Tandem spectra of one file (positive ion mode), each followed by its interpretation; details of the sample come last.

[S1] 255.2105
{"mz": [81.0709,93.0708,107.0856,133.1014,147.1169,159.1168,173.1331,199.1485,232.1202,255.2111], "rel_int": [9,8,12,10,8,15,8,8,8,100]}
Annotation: Best ion formula, uncertain: C19H27+. Retention 5.1 min.
Annotated peaks: 255.2111 precursor; 199.1485 C15H19+ (C4H8 lost); 173.1331 C13H17+ (C6H10 lost); 159.1168 C12H15+ (C7H12 lost); 147.1169 C11H15+; 133.1014 C10H13+; 107.0856 C8H11+; 93.0708 C7H9+; 81.0709 C6H9+

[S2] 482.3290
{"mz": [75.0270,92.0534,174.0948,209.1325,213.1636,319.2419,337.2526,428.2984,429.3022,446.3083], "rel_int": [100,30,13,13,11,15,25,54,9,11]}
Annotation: [M+H]+ of C27H47NO4S; a weak lead is CSCCNC(=O)CCC(C)C1CCC2C3C(O)CC4CC(O)CCC4(C)C3CC(O)C12C or something close to it. Retention 5.1 min.
Annotated peaks: 446.3083 C27H44NO2S+ (2 H2O lost); 428.2984 C27H42NOS+ (3 H2O lost); 337.2526 C24H33O+; 319.2419 C24H31+; 213.1636 C16H21+; 209.1325 C16H17+; 174.0948 C8H16NOS+; 92.0534 C3H10NS+; 75.0270 C3H7S+
Structure candidates for C27H47NO4S [M+H]+, most likely first: CSCCNC(=O)CCC(C)C1CCC2C3C(O)CC4CC(O)CCC4(C)C3CC(O)C12C: 0.27; CSCCNC(=O)CCC(C)C1CCC2C3C(O)C(O)C4CC(O)CCC4(C)C3CCC12C: 0.14; CSCCNC(=O)CCC(C)C1C(O)CC2C3C(O)CC4CC(O)CCC4(C)C3CCC21C (in silico): 0.03; other: 0.56

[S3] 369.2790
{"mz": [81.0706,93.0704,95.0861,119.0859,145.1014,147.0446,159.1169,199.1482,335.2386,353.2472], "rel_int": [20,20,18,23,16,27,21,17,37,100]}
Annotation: Likely formula C25H40O4 ([M+H-2H2O]+, ion C25H37O2+). This scan alone may not settle the call. Retention 5.1 min.
Annotated peaks: 353.2472 C24H33O2+ (CH4 lost); 335.2386 C24H31O+ (CH6O lost); 199.1482 C15H19+; 159.1169 C12H15+; 147.0446 C9H7O2+; 145.1014 C11H13+; 119.0859 C9H11+; 95.0861 C7H11+; 93.0704 C7H9+; 81.0706 C6H9+

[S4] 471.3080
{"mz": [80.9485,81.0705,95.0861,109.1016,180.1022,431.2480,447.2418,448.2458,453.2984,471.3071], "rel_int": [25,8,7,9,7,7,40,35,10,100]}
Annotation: Likely formula C27H44O5 ([M+Na]+, ion C27H44NaO5+). Retention 5.3 min.

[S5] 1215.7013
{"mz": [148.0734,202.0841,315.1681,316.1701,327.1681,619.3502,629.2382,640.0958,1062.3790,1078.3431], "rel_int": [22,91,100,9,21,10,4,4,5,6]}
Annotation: Best ion formula, uncertain: C66H96N8NaO12+. Class: Tetrapyrroles and derivatives. Retention 5.2 min.
Annotated peaks: 148.0734 C7H11NNaO+
Structure candidates for C33H48N4O6 [2M+Na]+, most likely first: Stercobilinogen, CCC1C(=O)NC(Cc2[nH]c(Cc3[nH]c(CC4NC(=O)C(C)C4CC)c(C)c3CCC(=O)O)c(CCC(=O)O)c2C)C1C: 0.30; other: 0.70

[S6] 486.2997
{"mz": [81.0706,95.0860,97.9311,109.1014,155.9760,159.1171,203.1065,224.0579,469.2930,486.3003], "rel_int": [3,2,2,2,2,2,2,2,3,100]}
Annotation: Best ion formula, uncertain: C27H45NNaO3S+. This ion alone may not settle the call. Retention 5.4 min.
Annotated peaks: 486.3003 precursor; 203.1065 C13H15O2+; 159.1171 C12H15+; 109.1014 C8H13+; 95.0860 C7H11+; 81.0706 C6H9+

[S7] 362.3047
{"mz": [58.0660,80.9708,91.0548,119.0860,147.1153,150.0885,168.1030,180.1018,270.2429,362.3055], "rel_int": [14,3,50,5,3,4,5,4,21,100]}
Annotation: [M]+ of C23H40NO2; a weak lead is C[N+](C)(CCCCCCCCCCCCCC(=O)O)Cc1ccccc1 or something close to it. Retention 5.0 min.
Annotated peaks: 362.3055 precursor; 270.2429 C16H32NO2+ (C7H8 lost); 180.1018 C10H14NO2+; 168.1030 C9H14NO2+; 119.0860 C9H11+; 91.0548 C7H7+; 58.0660 C3H8N+
Structure candidates for C23H40NO2 [M]+, most likely first: C[N+](C)(CCCCCCCCCCCCCC(=O)O)Cc1ccccc1: 0.66; other: 0.34

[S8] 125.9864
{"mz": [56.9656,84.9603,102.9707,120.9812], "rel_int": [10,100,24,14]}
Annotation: Likely calcium adduct ion: CaC3H4NO2+. Retention 5.5 min.

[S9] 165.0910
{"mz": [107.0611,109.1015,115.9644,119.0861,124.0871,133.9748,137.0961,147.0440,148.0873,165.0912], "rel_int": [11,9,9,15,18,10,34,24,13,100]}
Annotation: Composition C10H13O2+; not identified further. Retention 5.5 min.

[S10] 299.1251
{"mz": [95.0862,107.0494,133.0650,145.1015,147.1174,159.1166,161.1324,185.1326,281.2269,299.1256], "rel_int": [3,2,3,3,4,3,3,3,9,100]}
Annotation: Likely formula C16H20O4 ([M+Na]+, ion C16H20NaO4+). Retention 5.0 min.
Annotated peaks: 299.1256 precursor; 185.1326 C14H17+; 161.1324 C12H17+; 159.1166 C12H15+; 147.1174 C11H15+; 145.1015 C11H13+; 133.0650 C9H9O+; 107.0494 C7H7O+; 95.0862 C7H11+

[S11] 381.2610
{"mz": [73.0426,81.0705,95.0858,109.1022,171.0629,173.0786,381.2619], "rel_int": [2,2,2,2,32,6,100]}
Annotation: Best ion formula, uncertain: C20H38NaO5+. Retention 5.6 min.
Annotated peaks: 381.2619 precursor; 173.0786 C6H14NaO4+; 171.0629 C6H12NaO4+; 109.1022 C8H13+; 95.0858 C7H11+; 81.0705 C6H9+

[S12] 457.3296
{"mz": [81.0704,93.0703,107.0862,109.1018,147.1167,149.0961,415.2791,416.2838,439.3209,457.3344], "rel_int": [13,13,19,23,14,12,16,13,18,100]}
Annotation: Best ion formula, uncertain: C29H45O4+. This scan alone may not settle the call. Retention 5.2 min.
Annotated peaks: 457.3344 precursor; 439.3209 C29H43O3+ (H2O lost); 149.0961 C10H13O+; 147.1167 C11H15+; 109.1018 C8H13+; 107.0862 C8H11+; 93.0703 C7H9+; 81.0704 C6H9+

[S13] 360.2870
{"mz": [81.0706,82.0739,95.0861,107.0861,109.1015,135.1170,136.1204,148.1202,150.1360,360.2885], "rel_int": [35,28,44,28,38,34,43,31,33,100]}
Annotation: Small ions: 135.1170 C10H15+, 109.1015 C8H13+, 107.0861 C8H11+, 95.0861 C7H11+. Retention 5.4 min.

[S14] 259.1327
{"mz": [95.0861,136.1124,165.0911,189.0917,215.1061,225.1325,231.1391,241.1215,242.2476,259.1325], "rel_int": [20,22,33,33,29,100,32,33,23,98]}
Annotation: Composition C16H19O3+; not identified further. Retention 5.0 min.
Annotated peaks: 259.1325 precursor; 231.1391 C15H19O2+ (CO lost); 215.1061 C14H15O2+ (C2H4O lost); 189.0917 C12H13O2+ (C4H6O lost); 165.0911 C10H13O2+ (C6H6O lost); 95.0861 C7H11+
Structure candidates for C16H20O4 [M+H-H2O]+, most likely first: CC(=CCC1=C(C)C(=O)C(C)=C(C)C1=O)CCC(=O)O: 0.21; Cc1c(C)c(O)c(C=CC2(C)CCC(=O)O2)c(C)c1O: 0.14; other: 0.65

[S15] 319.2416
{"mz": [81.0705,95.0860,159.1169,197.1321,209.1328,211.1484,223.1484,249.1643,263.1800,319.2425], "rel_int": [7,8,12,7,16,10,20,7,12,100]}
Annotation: Best ion formula, uncertain: C24H31+. Retention 5.3 min.
Annotated peaks: 319.2425 precursor; 263.1800 C20H23+ (C4H8 lost); 249.1643 C19H21+ (C5H10 lost); 223.1484 C17H19+ (C7H12 lost); 211.1484 C16H19+; 209.1328 C16H17+; 197.1321 C15H17+; 159.1169 C12H15+; 95.0860 C7H11+; 81.0705 C6H9+

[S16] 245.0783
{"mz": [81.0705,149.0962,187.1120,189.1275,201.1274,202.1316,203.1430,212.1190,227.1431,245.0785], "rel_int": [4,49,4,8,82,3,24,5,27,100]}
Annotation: Best ion formula, uncertain: C12H14NaO4+. This ion alone may not settle the call. Retention 5.0 min.

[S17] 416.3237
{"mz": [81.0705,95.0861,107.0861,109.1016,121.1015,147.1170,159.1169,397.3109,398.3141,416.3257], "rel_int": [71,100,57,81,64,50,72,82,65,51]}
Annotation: Composition C27H43O3+; not identified further. Class: Steroids and steroid derivatives. The selected precursor is its M+1 isotope peak. Retention 5.5 min.

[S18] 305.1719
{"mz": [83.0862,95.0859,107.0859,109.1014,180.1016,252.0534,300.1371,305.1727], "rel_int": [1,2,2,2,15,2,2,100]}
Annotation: Best ion formula, uncertain: C16H26NaO4+. This ion alone may not settle the call. Retention 5.4 min.

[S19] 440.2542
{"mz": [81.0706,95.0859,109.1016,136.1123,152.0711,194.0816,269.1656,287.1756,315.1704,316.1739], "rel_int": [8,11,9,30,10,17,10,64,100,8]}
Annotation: Best ion formula, uncertain: C25H34N3O4+. This ion alone may not settle the call. Retention 5.1 min.
Annotated peaks: 315.1704 C18H23N2O3+; 287.1756 C17H23N2O2+; 269.1656 C17H21N2O+; 194.0816 C10H12NO3+; 152.0711 C8H10NO2+; 136.1123 C9H14N+; 109.1016 C8H13+; 95.0859 C7H11+; 81.0706 C6H9+

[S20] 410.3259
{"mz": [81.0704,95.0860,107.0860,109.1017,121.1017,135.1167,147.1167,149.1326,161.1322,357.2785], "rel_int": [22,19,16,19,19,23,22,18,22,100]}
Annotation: [M+NH4]+ of C24H40O4; probably Deoxycholic acid, CC(CCC(=O)O)C1CCC2C3CCC4CC(O)CCC4(C)C3CC(O)C12C or a near isomer. Retention 5.1 min.
Annotated peaks: 357.2785 C24H37O2+ (2 H2O + NH3 lost); 161.1322 C12H17+; 149.1326 C11H17+; 147.1167 C11H15+; 135.1167 C10H15+; 121.1017 C9H13+; 109.1017 C8H13+; 107.0860 C8H11+; 95.0860 C7H11+; 81.0704 C6H9+
Structure candidates for C24H40O4 [M+NH4]+, most likely first: Deoxycholic acid, CC(CCC(=O)O)C1CCC2C3CCC4CC(O)CCC4(C)C3CC(O)C12C: 0.26; Hyodeoxycholic acid, CC(CCC(=O)O)C1CCC2C3CC(O)C4CC(O)CCC4(C)C3CCC12C: 0.08; ChenoDeoxyCholic acid, CC(CCC(=O)O)C1CCC2C3C(O)CC4CC(O)CCC4(C)C3CCC12C: 0.08; CC(CCC(=O)O)C1CCC2C3CCC4CC(O)CCC4(C)C3C(O)CC12C: 0.04; 11beta,12beta-Dihydroxy-5beta-cholan-24-oic Acid, CC(CCC(=O)O)C1CCC2C3CCC4CCCCC4(C)C3C(O)C(O)C12C: 0.04; other: 0.50

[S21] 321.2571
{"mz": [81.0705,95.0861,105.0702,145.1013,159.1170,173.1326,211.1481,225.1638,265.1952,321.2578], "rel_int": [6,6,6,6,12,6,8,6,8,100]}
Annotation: Best ion formula, uncertain: C24H33+. This scan alone may not settle the call. Retention 5.1 min.
Annotated peaks: 321.2578 precursor; 265.1952 C20H25+ (C4H8 lost); 225.1638 C17H21+ (C7H12 lost); 211.1481 C16H19+; 173.1326 C13H17+; 159.1170 C12H15+; 145.1013 C11H13+; 105.0702 C8H9+; 95.0861 C7H11+; 81.0705 C6H9+
Structure candidates for C24H36O2 [M+H-2H2O]+, most likely first: CC12CCC(O)CC1=CC(O)C1C2CCC2(C)C(C3=CCCC3)CCC12: 0.26; CC#CC(C)(O)C1CCC2C3CC=C4CC(O)CCC4(C)C3CCC21C: 0.05; CC12CCC(C3=CCCC3)CC1=CC(O)C1C2CCC2(C)C(O)CCC12: 0.05; C=CCC1(O)CC2C3CC=C4CC(O)CCC4(C)C3CCC2(C)C1=CC: 0.03; other: 0.61

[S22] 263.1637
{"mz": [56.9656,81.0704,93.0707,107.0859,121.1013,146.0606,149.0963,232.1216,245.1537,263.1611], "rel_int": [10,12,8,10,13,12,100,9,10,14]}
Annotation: Likely formula C16H22O3 ([M+H]+, ion C16H23O3+). Retention 5.0 min.
Annotated peaks: 245.1537 C16H21O2+ (H2O lost); 149.0963 C10H13O+; 121.1013 C9H13+; 107.0859 C8H11+; 93.0707 C7H9+; 81.0704 C6H9+
Structure candidates for C16H22O3 [M+H]+, most likely first: Cc1cc(C)c2c(c1C)OC(C)(CCC(=O)O)CC2 (in silico): 0.06; CC(=CCc1c(O)cc(C)c(C)c1C)CCC(=O)O: 0.05; other: 0.89

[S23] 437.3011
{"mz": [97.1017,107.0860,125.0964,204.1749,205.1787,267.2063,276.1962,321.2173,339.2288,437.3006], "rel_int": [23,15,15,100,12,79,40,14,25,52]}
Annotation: Best ion formula, uncertain: C24H41N2O5+. Retention 4.9 min.
Annotated peaks: 437.3006 precursor; 339.2288 C18H31N2O4+ (C6H10O lost); 321.2173 C18H29N2O3+; 276.1962 C17H26NO2+; 267.2063 C15H27N2O2+; 204.1749 C14H22N+; 125.0964 C8H13O+; 107.0860 C8H11+; 97.1017 C7H13+

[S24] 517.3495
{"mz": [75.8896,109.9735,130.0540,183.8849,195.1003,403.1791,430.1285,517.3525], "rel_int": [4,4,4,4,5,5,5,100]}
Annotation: Best ion formula, uncertain: C29H50NaO6+. This scan alone may not settle the call. Retention 5.2 min.

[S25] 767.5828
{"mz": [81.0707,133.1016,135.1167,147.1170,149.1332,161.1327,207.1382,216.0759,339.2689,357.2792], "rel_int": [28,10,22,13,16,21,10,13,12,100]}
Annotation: [M+H]+ of C48H78O7; a weak lead is CC(CCC(=O)OC1CCC2(C)C(CCC3C2CC(O)C2(C)C(C(C)CCC(=O)O)CCC32)C1)C1CCC2C3CCC4CC(O)CCC4(C)C3CC(O)C12C or something close to it. Retention 5.2 min.
Annotated peaks: 357.2792 C24H37O2+; 339.2689 C24H35O+; 207.1382 C13H19O2+; 161.1327 C12H17+; 149.1332 C11H17+; 147.1170 C11H15+; 135.1167 C10H15+; 133.1016 C10H13+; 81.0707 C6H9+

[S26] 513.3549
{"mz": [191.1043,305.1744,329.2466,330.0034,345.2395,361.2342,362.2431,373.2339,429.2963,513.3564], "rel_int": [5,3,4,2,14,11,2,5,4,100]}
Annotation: Likely formula C30H50O5 ([M+Na]+, ion C30H50NaO5+). Retention 5.6 min.

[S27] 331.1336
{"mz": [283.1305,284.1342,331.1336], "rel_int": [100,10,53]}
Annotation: Losses from the precursor: CH4S to 283.1305. Retention 5.3 min.

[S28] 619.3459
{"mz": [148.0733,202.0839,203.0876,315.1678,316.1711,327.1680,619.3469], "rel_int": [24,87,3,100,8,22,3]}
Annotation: Likely Stercobilinogen, CCC1C(=O)NC(Cc2[nH]c(Cc3[nH]c(CC4NC(=O)C(C)C4CC)c(C)c3CCC(=O)O)c(CCC(=O)O)c2C)C1C (C33H48N4O6, [M+Na]+). Retention 5.2 min.
Annotated peaks: 619.3469 precursor; 202.0839 C10H13NNaO2+; 148.0733 C7H11NNaO+
Structure candidates for C33H48N4O6 [M+Na]+, most likely first: Stercobilinogen, CCC1C(=O)NC(Cc2[nH]c(Cc3[nH]c(CC4NC(=O)C(C)C4CC)c(C)c3CCC(=O)O)c(CCC(=O)O)c2C)C1C: 0.77; other: 0.23

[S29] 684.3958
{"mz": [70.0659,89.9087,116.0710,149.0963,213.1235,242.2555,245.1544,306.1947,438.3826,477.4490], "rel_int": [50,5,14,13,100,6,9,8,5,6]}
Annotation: Small ions: 149.0963 C10H13O+, 116.0710 C5H10NO2+. Retention 5.1 min.

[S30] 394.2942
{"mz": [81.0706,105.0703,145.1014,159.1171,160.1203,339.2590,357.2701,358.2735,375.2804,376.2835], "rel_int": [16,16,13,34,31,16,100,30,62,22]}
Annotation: Small ions: 159.1171 C12H15+, 145.1014 C11H13+, 105.0703 C8H9+, 81.0706 C6H9+. Retention 5.3 min.

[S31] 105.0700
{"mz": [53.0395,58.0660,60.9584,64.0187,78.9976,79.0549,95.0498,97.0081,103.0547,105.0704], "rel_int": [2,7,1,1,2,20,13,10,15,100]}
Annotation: Composition C8H9+; not identified further. Retention 5.4 min.

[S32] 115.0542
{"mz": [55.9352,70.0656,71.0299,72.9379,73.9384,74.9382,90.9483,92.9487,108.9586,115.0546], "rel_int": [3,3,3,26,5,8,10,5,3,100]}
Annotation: Unassigned. Retention 5.4 min.

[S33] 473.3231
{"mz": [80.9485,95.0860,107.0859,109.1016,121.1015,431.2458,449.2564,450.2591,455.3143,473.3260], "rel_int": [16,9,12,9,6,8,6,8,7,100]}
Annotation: Losses from the precursor: H2O to 455.3143. Small ions: 121.1015 C9H13+, 109.1016 C8H13+, 107.0859 C8H11+, 95.0860 C7H11+. Retention 5.2 min.

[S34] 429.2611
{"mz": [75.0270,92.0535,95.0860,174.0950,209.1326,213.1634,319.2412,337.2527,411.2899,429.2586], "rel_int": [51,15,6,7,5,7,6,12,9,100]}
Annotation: Small ions: 95.0860 C7H11+. Retention 5.1 min.

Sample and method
Source: Rattus norvegicus
Acquired on: Q Exactive
Study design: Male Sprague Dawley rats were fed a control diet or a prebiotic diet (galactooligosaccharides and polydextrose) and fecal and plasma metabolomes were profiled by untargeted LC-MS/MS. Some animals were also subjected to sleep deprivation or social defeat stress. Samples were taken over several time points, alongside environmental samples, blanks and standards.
Sample metadata: extract: methanol-water methanol-water (1:1); time: time point 3; material: feces; strain: Sprague Dawley; sleep: sleep deprivation; treatment: prebiotic diet (GOS and polydextrose); latitude and longitude as deposited: 42.06 N, 87.67 W; method: C18 reverse phase, positive mode, Q Exactive
Dataset: ONR Primary - Stool and Plasma
MassIVE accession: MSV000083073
